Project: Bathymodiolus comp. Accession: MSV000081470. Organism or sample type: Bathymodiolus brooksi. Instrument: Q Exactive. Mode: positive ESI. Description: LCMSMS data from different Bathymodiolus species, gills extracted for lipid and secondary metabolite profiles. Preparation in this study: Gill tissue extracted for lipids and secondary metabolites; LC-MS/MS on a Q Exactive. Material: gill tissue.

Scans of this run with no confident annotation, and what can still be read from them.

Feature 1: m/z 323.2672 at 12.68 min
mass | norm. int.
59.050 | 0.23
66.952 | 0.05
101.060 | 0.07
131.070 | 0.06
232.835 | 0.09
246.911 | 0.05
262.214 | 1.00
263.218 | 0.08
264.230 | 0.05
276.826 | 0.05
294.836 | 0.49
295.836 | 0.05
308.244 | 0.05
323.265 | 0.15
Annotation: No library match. Formula: undetermined. By mass alone: 101.060 C5H9O2+.

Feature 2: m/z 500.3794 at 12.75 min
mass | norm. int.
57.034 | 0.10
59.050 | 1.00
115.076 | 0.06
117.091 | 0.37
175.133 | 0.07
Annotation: [M+NH4]+ of C24H50O9, probably PPG (8), CC(O)COC(C)COC(C)COC(C)COC(C)COC(C)COC(C)COC(C)CO. Likely class: Organooxygen compounds. Confidence 0.72.
Assigned peaks: 57.034 C3H5O+; 59.050 C3H7O+; 115.076 C6H11O2+; 117.091 C6H13O2+; 175.133 C9H19O3+
Candidates for C24H50O9 [M+NH4]+, with the chance of each: PPG (8), CC(O)COC(C)COC(C)COC(C)COC(C)COC(C)COC(C)COC(C)CO (0.72); CC(O)COC(C)COC(C)COC(C)COCC(C)OCC(C)OCC(C)OCC(C)O (0.06); none of these (0.22)

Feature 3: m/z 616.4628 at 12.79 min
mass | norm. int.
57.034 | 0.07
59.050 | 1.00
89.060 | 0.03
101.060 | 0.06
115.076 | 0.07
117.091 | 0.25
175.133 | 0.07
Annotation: Tentatively PPG (10), CC(O)COC(C)COC(C)COC(C)COC(C)COC(C)COC(C)COC(C)COC(C)COC(C)CO (C30H62O11, [M+NH4]+). Likely class: Organooxygen compounds. Confidence 0.57.
Assigned peaks: 57.034 C3H5O+; 59.050 C3H7O+; 101.060 C5H9O2+; 115.076 C6H11O2+; 117.091 C6H13O2+; 175.133 C9H19O3+
Candidates for C30H62O11 [M+NH4]+, with the chance of each: PPG (10), CC(O)COC(C)COC(C)COC(C)COC(C)COC(C)COC(C)COC(C)COC(C)COC(C)CO (0.57); CC(O)COC(C)COC(C)COC(C)COC(C)COCC(C)OCC(C)OCC(C)OCC(C)OCC(C)O (0.06); none of these (0.37)

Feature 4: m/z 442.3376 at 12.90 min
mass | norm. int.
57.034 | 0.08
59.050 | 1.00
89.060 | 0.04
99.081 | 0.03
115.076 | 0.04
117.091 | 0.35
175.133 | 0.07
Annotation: [M+NH4]+ of C21H44O8, probably PPG (7), CC(O)COC(C)COC(C)COC(C)COC(C)COC(C)COC(C)CO. Likely class: Organooxygen compounds. Confidence 0.85.
Assigned peaks: 57.034 C3H5O+; 59.050 C3H7O+; 117.091 C6H13O2+; 175.133 C9H19O3+
Candidates for C21H44O8 [M+NH4]+, with the chance of each: PPG (7), CC(O)COC(C)COC(C)COC(C)COC(C)COC(C)COC(C)CO (0.85); CC(O)COCC(C)OCC(C)OCC(C)OCC(C)OCC(C)OCC(C)O (0.03); none of these (0.12)

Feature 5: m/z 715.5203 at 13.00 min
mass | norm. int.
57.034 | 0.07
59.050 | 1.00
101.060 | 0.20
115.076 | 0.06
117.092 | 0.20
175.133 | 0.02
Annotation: [M+H]+ of C36H74O13, probably PPG (12), CC(O)COC(C)COC(C)COC(C)COC(C)COC(C)COC(C)COC(C)COC(C)COC(C)COC(C)COC(C)CO. Likely class: Organooxygen compounds. Confidence 0.90.
Assigned peaks: 57.034 C3H5O+; 59.050 C3H7O+; 101.060 C5H9O2+; 115.076 C6H11O2+; 117.092 C6H13O2+
Candidates for C36H74O13 [M+H]+, with the chance of each: PPG (12), CC(O)COC(C)COC(C)COC(C)COC(C)COC(C)COC(C)COC(C)COC(C)COC(C)COC(C)COC(C)CO (0.90); none of these (0.10)

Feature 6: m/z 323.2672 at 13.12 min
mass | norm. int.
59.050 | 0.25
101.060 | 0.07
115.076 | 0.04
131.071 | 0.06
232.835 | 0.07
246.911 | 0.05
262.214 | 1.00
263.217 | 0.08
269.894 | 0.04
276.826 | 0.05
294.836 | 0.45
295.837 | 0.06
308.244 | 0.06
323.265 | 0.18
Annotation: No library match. Formula: undetermined. By mass alone: 101.060 C5H9O2+.

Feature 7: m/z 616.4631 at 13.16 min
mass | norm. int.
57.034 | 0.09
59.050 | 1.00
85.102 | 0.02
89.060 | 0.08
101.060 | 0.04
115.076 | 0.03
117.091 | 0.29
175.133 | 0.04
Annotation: Tentatively PPG (10), CC(O)COC(C)COC(C)COC(C)COC(C)COC(C)COC(C)COC(C)COC(C)COC(C)CO (C30H62O11, [M+NH4]+). Likely class: Organooxygen compounds. Confidence 0.58.
Assigned peaks: 57.034 C3H5O+; 59.050 C3H7O+; 89.060 C4H9O2+; 117.091 C6H13O2+
Candidates for C30H62O11 [M+NH4]+, with the chance of each: PPG (10), CC(O)COC(C)COC(C)COC(C)COC(C)COC(C)COC(C)COC(C)COC(C)COC(C)CO (0.58); CC(O)COC(C)COC(C)COC(C)COC(C)COCC(C)OCC(C)OCC(C)OCC(C)OCC(C)O (0.06); none of these (0.36)

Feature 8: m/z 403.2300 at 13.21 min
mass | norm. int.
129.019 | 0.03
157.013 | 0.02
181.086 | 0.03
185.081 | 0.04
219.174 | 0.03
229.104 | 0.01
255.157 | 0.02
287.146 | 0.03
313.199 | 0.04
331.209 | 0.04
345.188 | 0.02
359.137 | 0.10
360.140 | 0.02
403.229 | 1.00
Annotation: Best ion formula, uncertain: C18H36NaO8+.

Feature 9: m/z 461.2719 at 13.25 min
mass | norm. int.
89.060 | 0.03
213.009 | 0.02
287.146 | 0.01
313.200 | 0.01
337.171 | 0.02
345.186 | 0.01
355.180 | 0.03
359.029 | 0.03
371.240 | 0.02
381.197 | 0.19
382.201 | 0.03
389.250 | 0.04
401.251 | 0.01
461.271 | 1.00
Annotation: Best ion formula, uncertain: C21H42NaO9+. The call may need more than this one scan.

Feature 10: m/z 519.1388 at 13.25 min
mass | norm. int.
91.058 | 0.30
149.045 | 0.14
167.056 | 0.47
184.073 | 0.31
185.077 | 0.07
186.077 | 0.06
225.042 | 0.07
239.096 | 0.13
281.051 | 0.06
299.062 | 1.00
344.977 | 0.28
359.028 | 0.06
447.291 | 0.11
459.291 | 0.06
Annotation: Reads as siloxane background ion. Confidence 0.95.

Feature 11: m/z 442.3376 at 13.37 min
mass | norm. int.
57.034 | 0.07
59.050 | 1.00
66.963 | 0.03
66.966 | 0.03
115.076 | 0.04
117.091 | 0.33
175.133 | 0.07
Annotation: [M+NH4]+ of C21H44O8, probably PPG (7), CC(O)COC(C)COC(C)COC(C)COC(C)COC(C)COC(C)CO. Likely class: Organooxygen compounds. Confidence 0.85.
Assigned peaks: 57.034 C3H5O+; 59.050 C3H7O+; 115.076 C6H11O2+; 117.091 C6H13O2+; 175.133 C9H19O3+
Candidates for C21H44O8 [M+NH4]+, with the chance of each: PPG (7), CC(O)COC(C)COC(C)COC(C)COC(C)COC(C)COC(C)CO (0.85); CC(O)COCC(C)OCC(C)OCC(C)OCC(C)OCC(C)OCC(C)O (0.03); none of these (0.12)

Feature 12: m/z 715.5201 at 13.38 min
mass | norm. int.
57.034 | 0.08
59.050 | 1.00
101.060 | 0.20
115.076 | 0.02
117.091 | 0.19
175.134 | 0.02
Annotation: [M+H]+ of C36H74O13, probably PPG (12), CC(O)COC(C)COC(C)COC(C)COC(C)COC(C)COC(C)COC(C)COC(C)COC(C)COC(C)COC(C)CO. Likely class: Organooxygen compounds. Confidence 0.90.
Assigned peaks: 57.034 C3H5O+; 59.050 C3H7O+; 101.060 C5H9O2+; 117.091 C6H13O2+
Candidates for C36H74O13 [M+H]+, with the chance of each: PPG (12), CC(O)COC(C)COC(C)COC(C)COC(C)COC(C)COC(C)COC(C)COC(C)COC(C)COC(C)COC(C)CO (0.90); none of these (0.10)

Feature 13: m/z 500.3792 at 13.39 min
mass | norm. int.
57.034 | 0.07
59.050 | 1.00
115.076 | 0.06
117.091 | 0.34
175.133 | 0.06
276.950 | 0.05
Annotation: [M+NH4]+ of C24H50O9, probably PPG (8), CC(O)COC(C)COC(C)COC(C)COC(C)COC(C)COC(C)COC(C)CO. Likely class: Organooxygen compounds. Confidence 0.72.
Assigned peaks: 57.034 C3H5O+; 59.050 C3H7O+; 115.076 C6H11O2+; 117.091 C6H13O2+; 175.133 C9H19O3+
Candidates for C24H50O9 [M+NH4]+, with the chance of each: PPG (8), CC(O)COC(C)COC(C)COC(C)COC(C)COC(C)COC(C)COC(C)CO (0.72); CC(O)COC(C)COC(C)COC(C)COCC(C)OCC(C)OCC(C)OCC(C)O (0.06); none of these (0.22)

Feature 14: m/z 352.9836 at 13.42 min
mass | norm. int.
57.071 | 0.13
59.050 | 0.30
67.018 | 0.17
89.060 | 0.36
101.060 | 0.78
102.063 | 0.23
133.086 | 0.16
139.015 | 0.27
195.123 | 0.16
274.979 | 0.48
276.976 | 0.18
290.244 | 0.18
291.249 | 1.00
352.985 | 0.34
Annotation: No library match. Formula: undetermined. By mass alone: 133.086 C6H13O3+, 101.060 C5H9O2+, 89.060 C4H9O2+, 67.018 C4H3O+.

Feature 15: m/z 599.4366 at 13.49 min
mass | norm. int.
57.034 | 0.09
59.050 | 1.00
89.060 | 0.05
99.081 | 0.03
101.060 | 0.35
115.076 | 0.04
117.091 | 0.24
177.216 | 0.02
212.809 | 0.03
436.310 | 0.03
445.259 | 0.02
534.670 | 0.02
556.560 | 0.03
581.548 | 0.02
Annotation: [M+H]+ of C30H62O11; a weak lead is CC(O)COC(C)COC(C)COC(C)COC(C)COCC(C)OCC(C)OCC(C)OCC(C)OCC(C)O or something close to it. Likely class: Organooxygen compounds. Confidence 0.52.
Assigned peaks: 57.034 C3H5O+; 59.050 C3H7O+; 89.060 C4H9O2+; 101.060 C5H9O2+; 117.091 C6H13O2+
Candidates for C30H62O11 [M+H]+, with the chance of each: PPG (10), CC(O)COC(C)COC(C)COC(C)COC(C)COC(C)COC(C)COC(C)COC(C)COC(C)CO (0.30); CC(O)COC(C)COC(C)COC(C)COC(C)COCC(C)OCC(C)OCC(C)OCC(C)OCC(C)O (0.13); none of these (0.57)
